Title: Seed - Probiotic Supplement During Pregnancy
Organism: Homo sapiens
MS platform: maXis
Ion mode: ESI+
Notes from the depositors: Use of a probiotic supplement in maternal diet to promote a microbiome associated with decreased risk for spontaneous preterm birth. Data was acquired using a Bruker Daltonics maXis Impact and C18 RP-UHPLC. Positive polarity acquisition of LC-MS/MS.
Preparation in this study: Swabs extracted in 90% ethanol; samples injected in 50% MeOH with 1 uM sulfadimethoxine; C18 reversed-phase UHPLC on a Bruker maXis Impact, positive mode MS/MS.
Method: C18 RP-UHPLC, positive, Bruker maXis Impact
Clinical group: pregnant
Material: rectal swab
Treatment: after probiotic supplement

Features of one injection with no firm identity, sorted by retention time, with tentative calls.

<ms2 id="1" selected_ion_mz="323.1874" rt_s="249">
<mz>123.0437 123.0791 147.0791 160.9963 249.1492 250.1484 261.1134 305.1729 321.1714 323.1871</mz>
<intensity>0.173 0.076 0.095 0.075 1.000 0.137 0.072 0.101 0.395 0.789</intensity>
<assignment>"C7H7O2+" "C8H11O+" "C10H11O+" "" "C15H21O3+ (loss of C3H6O2)" "" "C15H17O4+ (loss of C3H10O)" "C18H25O4+ (loss of H2O)" "" "C18H27O5+ (precursor)"</assignment>
</ms2>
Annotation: Ion formula probably C18H27O5+. This scan alone may not settle the call.
Chance of each structure for C18H26O5 [M+H]+: 0.09 4-(2,3,4-triethoxyphenyl)hex-3-enoic acid, CCOc1ccc(C(=CCC(=O)O)CC)c(OCC)c1OCC; 0.05 ethyl 2-(4,5-dihydroxy-2-octanoylphenyl)acetate, CCCCCCCC(=O)c1cc(O)c(O)cc1CC(=O)OCC; 0.03 COC(=O)CCc1cc(OC)c(OC)c(OC)c1CC=C(C)C; 0.83 something else

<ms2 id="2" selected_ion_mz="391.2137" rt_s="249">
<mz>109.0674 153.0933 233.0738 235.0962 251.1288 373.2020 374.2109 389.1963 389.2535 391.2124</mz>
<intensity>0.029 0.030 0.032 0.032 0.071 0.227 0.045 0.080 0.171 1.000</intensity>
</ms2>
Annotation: Ion formula probably C20H32NaO6+. This scan alone may not settle the call.

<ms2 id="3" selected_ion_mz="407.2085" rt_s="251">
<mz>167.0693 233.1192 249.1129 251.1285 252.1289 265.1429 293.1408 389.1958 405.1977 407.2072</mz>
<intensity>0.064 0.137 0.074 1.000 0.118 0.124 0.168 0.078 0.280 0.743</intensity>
<assignment>"" "C14H17O3+" "" "" "" "" "C16H21O5+" "C20H30NaO6+ (loss of H2O)" "" "C20H32NaO7+ (precursor)"</assignment>
</ms2>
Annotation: Ion formula probably C20H32NaO7+. This scan alone may not settle the call.
